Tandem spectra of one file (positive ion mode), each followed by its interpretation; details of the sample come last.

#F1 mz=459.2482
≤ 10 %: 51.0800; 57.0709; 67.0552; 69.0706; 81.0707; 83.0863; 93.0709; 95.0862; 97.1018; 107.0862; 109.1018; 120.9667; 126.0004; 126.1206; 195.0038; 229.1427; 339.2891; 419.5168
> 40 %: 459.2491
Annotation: Ion formula C21H41NaO7P+; adduct and structure open. CE 27.5.
Fragment ions: 57.0709 C4H9+; 67.0552 C5H7+; 69.0706 C5H9+; 81.0707 C6H9+; 83.0863 C6H11+; 93.0709 C7H9+; 95.0862 C7H11+; 97.1018 C7H13+; 107.0862 C8H11+; 109.1018 C8H13+; 195.0038 C3H9NaO6P+; 229.1427 C12H21O4+; 459.2491 C21H41NaO7P+ (precursor)

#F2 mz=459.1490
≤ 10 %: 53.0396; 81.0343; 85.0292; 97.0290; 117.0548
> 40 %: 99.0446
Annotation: Best ion formula, uncertain: C20H27O12+. CE 27.5.
Fragment ions: 53.0396 C4H5+; 81.0343 C5H5O+; 85.0292 C4H5O2+; 97.0290 C5H5O2+; 99.0446 C5H7O2+; 117.0548 C5H9O3+

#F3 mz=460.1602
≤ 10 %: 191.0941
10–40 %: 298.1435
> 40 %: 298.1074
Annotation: Ion C23H26NO9+, likely [M+H]+ of C23H25NO9; structure open. CE 27.5.
Fragment ions: 298.1074 C17H16NO4+; 298.1435 C18H20NO3+

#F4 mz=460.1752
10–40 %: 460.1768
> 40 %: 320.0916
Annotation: Best ion formula, uncertain: C27H26NO6+. CE 27.5.
Fragment ions: 320.0916 C19H14NO4+; 460.1768 C27H26NO6+ (precursor)

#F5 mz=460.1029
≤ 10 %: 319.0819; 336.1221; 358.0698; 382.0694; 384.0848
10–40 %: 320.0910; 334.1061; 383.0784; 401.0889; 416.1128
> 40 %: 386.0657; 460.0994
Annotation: Formula candidates: C17H22N3O10S+ 0.30. Mass differences fit CO2 to 416.1128. CE 27.5.

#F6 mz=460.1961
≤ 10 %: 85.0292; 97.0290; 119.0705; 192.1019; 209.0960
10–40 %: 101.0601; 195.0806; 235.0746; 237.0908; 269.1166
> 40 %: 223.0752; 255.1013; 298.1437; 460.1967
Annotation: Formula candidates: C24H30NO8+ 0.89. Assuming C24H30NO8+: main product ions: 298.1437 C18H20NO3+, 269.1166 C17H17O3+, 255.1013 C16H15O3+, 237.0908 C16H13O2+, 235.0746 C16H11O2+, 223.0752 C15H11O2+, 209.0960 C15H13O+, 195.0806 C14H11O+, 192.1019 C11H14NO2+, 119.0705 C5H11O3+, 101.0601 C5H9O2+, 97.0290 C5H5O2+, 85.0292 C4H5O2+. Mass differences fit C6H10O5 to 298.1437. CE 27.5.

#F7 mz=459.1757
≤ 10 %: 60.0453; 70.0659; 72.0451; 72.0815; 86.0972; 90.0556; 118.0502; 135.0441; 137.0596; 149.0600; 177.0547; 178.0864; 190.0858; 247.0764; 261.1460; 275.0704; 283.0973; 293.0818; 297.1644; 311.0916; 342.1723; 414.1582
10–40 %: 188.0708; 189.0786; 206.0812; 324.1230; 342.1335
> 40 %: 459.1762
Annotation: Formula candidates: C23H27N2O8+ 0.53. Top candidate: [M+H]+ of C23H26N2O8. Assuming C23H27N2O8+: main product ions: 342.1335 C19H20NO5+, 324.1230 C19H18NO4+, 311.0916 C18H15O5+, 293.0818 C18H13O4+, 283.0973 C17H15O4+, 247.0764 C17H11O2+, 206.0812 C11H12NO3+, 190.0858 C11H12NO2+, 188.0708 C11H10NO2+, 178.0864 C10H12NO2+, 177.0547 C10H9O3+, 149.0600 C9H9O2+, 137.0596 C8H9O2+, 135.0441 C8H7O2+, 118.0502 C4H8NO3+, 90.0556 C3H8NO2+, 86.0972 C5H12N+, 72.0815 C4H10N+, 72.0451 C3H6NO+, 70.0659 C4H8N+, 60.0453 C2H6NO+. CE 27.5.

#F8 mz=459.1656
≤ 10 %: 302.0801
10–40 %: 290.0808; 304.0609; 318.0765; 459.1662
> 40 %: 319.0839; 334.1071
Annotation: Formula candidates: C25H23N4O5+ 0.25. CE 27.5.

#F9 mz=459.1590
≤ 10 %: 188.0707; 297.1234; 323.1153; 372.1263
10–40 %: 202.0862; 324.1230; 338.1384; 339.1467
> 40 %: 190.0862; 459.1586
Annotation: Formula candidates: C23H27N2O6S+ 0.40. CE 27.5.

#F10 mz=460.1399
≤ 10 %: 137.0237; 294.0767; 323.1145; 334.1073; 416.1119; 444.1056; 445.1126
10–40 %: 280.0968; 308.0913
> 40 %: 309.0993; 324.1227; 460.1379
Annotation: Formula candidates: C26H22NO7+ 0.53; C21H27NNaO7S+ 0.27. Assuming C26H22NO7+: assigned ions: 416.1119 C24H18NO6+, 334.1073 C20H16NO4+, 324.1227 C19H18NO4+, 308.0913 C18H14NO4+, 294.0767 C17H12NO4+, 280.0968 C17H14NO3+, 137.0237 C7H5O3+. CE 27.5.

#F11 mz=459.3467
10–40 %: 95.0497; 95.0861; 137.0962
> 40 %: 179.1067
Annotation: Best ion formula, uncertain: C29H47O4+. CE 27.5.
Fragment ions: 95.0497 C6H7O+; 95.0861 C7H11+; 137.0962 C9H13O+; 179.1067 C11H15O2+

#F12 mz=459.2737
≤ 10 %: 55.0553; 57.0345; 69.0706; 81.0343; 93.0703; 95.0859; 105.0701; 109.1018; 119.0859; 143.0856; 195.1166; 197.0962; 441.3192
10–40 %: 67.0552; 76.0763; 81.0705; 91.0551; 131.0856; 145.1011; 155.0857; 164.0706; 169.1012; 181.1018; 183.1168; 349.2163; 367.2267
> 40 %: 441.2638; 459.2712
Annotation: Mass differences fit H2O to 441.2638. By mass alone: 169.1012 C13H13+, 155.0857 C12H11+, 145.1011 C11H13+, 143.0856 C11H11+, 131.0856 C10H11+, 119.0859 C9H11+, 109.1018 C8H13+, 105.0701 C8H9+, 95.0859 C7H11+, 93.0703 C7H9+, 81.0705 C6H9+, 76.0763 C3H10NO+, 69.0706 C5H9+. CE 27.5.

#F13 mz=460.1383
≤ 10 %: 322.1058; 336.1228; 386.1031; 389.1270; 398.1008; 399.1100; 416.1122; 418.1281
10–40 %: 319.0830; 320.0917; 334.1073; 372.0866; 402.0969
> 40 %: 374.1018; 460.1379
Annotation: Formula candidates: C26H22NO7+ 0.56; C18H26N3O9S+ 0.28. Assuming C26H22NO7+: assigned ions: 418.1281 C24H20NO6+, 416.1122 C24H18NO6+, 402.0969 C23H16NO6+, 386.1031 C23H16NO5+, 374.1018 C22H16NO5+, 372.0866 C22H14NO5+, 336.1228 C20H18NO4+, 334.1073 C20H16NO4+, 320.0917 C19H14NO4+. Mass differences fit C2H2O to 418.1281. CE 27.5.

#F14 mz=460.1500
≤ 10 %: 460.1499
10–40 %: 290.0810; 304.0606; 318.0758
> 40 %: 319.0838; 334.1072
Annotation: Best ion formula, uncertain: C25H22N3O6+. CE 27.5.
Fragment ions: 290.0810 C18H12NO3+; 304.0606 C18H10NO4+; 318.0758 C19H12NO4+; 319.0838 C19H13NO4+•; 334.1072 C20H16NO4+; 460.1499 C25H22N3O6+ (precursor)
Structure candidates for C25H21N3O6 [M+H]+, most likely first: COc1ccc2c3c(n(Cc4cc(=O)n(C)c(=O)n4C)c(=O)c2c1OC)-c1ccccc1C3=O 0.42; COc1cc2c3c(n(CCCn4ccnc4)c(=O)c2cc1OC)-c1cc2c(cc1C3=O)OCO2 0.04; other 0.54

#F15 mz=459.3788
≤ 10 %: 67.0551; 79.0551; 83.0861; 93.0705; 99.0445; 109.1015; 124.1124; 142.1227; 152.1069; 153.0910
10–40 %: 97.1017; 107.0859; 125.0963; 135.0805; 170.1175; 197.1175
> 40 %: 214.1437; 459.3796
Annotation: Formula candidates: C25H51N2O5+ 0.72. Assuming C25H51N2O5+: peaks explained: 214.1437 C11H20NO3+, 197.1175 C11H17O3+, 170.1175 C9H16NO2+, 153.0910 C9H13O2+, 152.1069 C9H14NO+, 142.1227 C8H16NO+, 135.0805 C9H11O+, 125.0963 C8H13O+, 124.1124 C8H14N+, 109.1015 C8H13+, 107.0859 C8H11+, 99.0445 C5H7O2+, 97.1017 C7H13+, 93.0705 C7H9+, 83.0861 C6H11+, 79.0551 C6H7+, 67.0551 C5H7+. CE 27.5.

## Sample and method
Organism listed for the study: Coptis chinensis
Instrument: Q Exactive
Data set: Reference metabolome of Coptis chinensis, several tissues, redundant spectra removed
